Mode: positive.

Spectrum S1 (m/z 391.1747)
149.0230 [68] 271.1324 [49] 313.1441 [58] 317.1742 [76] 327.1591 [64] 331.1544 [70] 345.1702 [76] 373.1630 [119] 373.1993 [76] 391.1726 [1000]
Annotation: The ion is C21H27O7+. Eluted at 366 s.

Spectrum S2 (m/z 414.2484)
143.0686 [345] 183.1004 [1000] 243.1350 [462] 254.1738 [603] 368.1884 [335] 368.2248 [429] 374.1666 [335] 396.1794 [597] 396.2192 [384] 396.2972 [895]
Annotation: Best ion formula, uncertain: C21H36NO7+. A better scan would help confirm this. Eluted at 369 s.

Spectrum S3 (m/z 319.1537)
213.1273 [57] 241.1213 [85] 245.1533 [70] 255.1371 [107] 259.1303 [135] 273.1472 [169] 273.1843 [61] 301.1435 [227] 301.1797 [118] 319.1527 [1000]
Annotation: Likely formula C18H22O5 ([M+H]+, ion C18H23O5+). Eluted at 366 s.

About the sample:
Source given for the study: environmental samples
Acquired on: LTQ Orbitrap Elite
Material: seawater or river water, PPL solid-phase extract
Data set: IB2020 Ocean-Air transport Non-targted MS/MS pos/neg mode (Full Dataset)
